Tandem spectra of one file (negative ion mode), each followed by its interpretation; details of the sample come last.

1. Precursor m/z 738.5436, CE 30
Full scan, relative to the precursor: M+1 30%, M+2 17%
m (8-33%): 223.9300, 434.3098, 452.3140 [C22H47NO6P-], 591.8439, 738.5394 [C42H77NO7P- (precursor)]
s (33-100%): 279.2327 [C18H31O2-], 303.2330 [C20H31O2-]
Interpretation: Best ion formula, uncertain: C42H77NO7P-. tR 14.6 min.

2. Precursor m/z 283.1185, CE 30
s (33-100%): 59.0137 [C2H3O2-], 239.1676
Interpretation: C14H19O6-; most likely C14H20O6 as [M-H]-. No structure assigned. A better scan would help confirm this. (p = 0.75) The spectrum may be mixed. tR 14.6 min.

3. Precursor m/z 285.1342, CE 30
s (33-100%): 59.0137 [C2H3O2-], 267.1981
Interpretation: Ion formula C14H21O6-; adduct and structure open. A better scan would help confirm this. (p = 0.96) The spectrum may be mixed. tR 14.6 min.

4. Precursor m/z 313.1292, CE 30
m (8-33%): 87.0088 [C3H3O3-], 149.1205
s (33-100%): 59.0139 [C2H3O2-], 91.0221
Interpretation: Best ion formula, uncertain: C15H21O7-. A better scan would help confirm this. (p = 0.71) The spectrum may be mixed. tR 14.6 min.

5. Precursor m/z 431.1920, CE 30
m (8-33%): 56.9873, 87.0088 [C3H3O3-], 256.2325
s (33-100%): 59.0138 [C2H3O2-]
Interpretation: Best ion formula, uncertain: C20H31O10-. (p = 0.76) The spectrum may be mixed. tR 14.6 min.

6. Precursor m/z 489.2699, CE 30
m (8-33%): 188.0737
s (33-100%): 59.0139 [C2H3O2-], 109.1446, 286.7736
Interpretation: Best ion formula, uncertain: C24H41O10-. Another ion of the same compound would help confirm this. (p = 0.74) The spectrum may be mixed. tR 14.6 min.

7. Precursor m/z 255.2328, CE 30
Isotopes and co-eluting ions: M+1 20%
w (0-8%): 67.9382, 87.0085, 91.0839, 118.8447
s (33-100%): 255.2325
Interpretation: Best ion formula, uncertain: C16H31O2-. A better scan would help confirm this. tR 14.6 min.

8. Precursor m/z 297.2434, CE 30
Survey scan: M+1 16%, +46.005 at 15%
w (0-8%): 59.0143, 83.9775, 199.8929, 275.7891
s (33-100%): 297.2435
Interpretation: Ion formula C18H33O3-; adduct and structure open. tR 14.6 min.

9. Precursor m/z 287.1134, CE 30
w (0-8%): 87.0091 [C3H3O3-], 146.1344, 228.9778, 287.1132 [C13H19O7- (precursor)]
m (8-33%): 203.9736, 227.9737
s (33-100%): 59.0138 [C2H3O2-]
Interpretation: Best ion formula, uncertain: C13H19O7-. (p = 0.56). tR 14.6 min.

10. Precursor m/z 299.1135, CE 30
s (33-100%): 57.0347 [C3H5O-], 59.0139 [C2H3O2-], 87.0085 [C3H3O3-], 111.1418, 281.2111
Interpretation: Best ion formula, uncertain: C14H19O7-. (p = 0.88) The spectrum may be mixed. tR 14.6 min.

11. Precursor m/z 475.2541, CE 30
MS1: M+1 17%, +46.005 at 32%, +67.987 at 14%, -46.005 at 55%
m (8-33%): 73.0290 [C3H5O2-], 113.0617 [C6H9O2-], 156.1574, 346.2637, 435.1433
s (33-100%): 59.0139 [C2H3O2-], 87.0088 [C3H3O3-]
Interpretation: Best ion formula, uncertain: C23H39O10-. (p = 0.73). tR 14.6 min.

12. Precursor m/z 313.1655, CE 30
m (8-33%): 56.9437
s (33-100%): 59.0139 [C2H3O2-], 87.0085 [C3H3O3-], 91.0222, 313.1667 [C16H25O6- (precursor)]
Interpretation: Best ion formula, uncertain: C16H25O6-. (p = 0.84) The spectrum may be mixed. tR 14.6 min.

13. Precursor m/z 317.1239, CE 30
m (8-33%): 73.0294 [C3H5O2-], 97.0652 [C6H9O-], 113.0608 [C6H9O2-], 244.9364, 257.1393
s (33-100%): 57.0347 [C3H5O-], 59.0137 [C2H3O2-], 87.0088 [C3H3O3-], 99.0453 [C5H7O2-]
Interpretation: Best ion formula, uncertain: C14H21O8-. (p = 0.57) The spectrum may be mixed. tR 14.6 min.

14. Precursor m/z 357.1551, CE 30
m (8-33%): 74.0907, 83.9379, 113.0620
s (33-100%): 59.0139 [C2H3O2-], 87.0088 [C3H3O3-]
Interpretation: Best ion formula, uncertain: C17H25O8-. (p = 0.88) The spectrum may be mixed. tR 14.6 min.

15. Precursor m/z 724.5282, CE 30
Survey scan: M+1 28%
m (8-33%): 133.0440, 337.0371, 464.3159 [C23H47NO6P-], 618.3464, 724.5255 [C41H75NO7P- (precursor)]
s (33-100%): 277.2165 [C18H29O2-]
Interpretation: Probably PE O-36:4, C41H76NO7P, as [M-H]-. (p = 0.72). tR 14.6 min.

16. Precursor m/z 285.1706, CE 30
m (8-33%): 155.9143, 179.7985
s (33-100%): 59.0138 [C2H3O2-], 285.1721 [C15H25O5- (precursor)]
Interpretation: Best ion formula, uncertain: C15H25O5-. (p = 0.85) The spectrum may be mixed. tR 14.6 min.

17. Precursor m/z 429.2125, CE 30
m (8-33%): 63.9060, 87.0092 [C3H3O3-], 143.0709 [C7H11O3-], 327.8837, 351.3312, 369.2858
s (33-100%): 59.0140 [C2H3O2-]
Interpretation: Best ion formula, uncertain: C21H33O9-. A better scan would help confirm this. (p = 0.81) The spectrum may be mixed. tR 14.6 min.

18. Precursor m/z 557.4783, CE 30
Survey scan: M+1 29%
s (33-100%): 59.0138 [C2H3O2-]
Interpretation: Best ion formula, uncertain: C33H65O6-. A better scan would help confirm this. (p = 0.88). tR 14.6 min.

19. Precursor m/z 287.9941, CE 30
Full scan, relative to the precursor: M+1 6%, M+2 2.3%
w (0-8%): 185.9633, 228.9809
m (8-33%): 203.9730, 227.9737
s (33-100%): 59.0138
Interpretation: Precursor loses C2H4O2 to 227.9737. Tentative formulas, best first: C8H8N3O5P2- 0.58; C6H11NO8PS- 0.29. If right, neutral C8H9N3O5P2, [M-H]-. If C8H8N3O5P2-: assigned ions: 227.9737 C6H4N3O3P2-, 203.9730 C4H4N3O3P2-, 59.0138 C2H3O2-. tR 14.6 min.

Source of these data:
Organism: Caenorhabditis elegans
Acquired on: Thermo Orbitrap ID-X Tribrid
This injection: material: whole worms (day 1 adults); medium: NGM plates with OP50, 51 mM NaCl; time: day 1 adult; method: negative mode lipidomics, C18; genotype: wild type; chromatography: Reversed phase; Thermo Accucore Vanquish C18+ UHPLC (100 x 2.1mm, 1.5um)
Dataset: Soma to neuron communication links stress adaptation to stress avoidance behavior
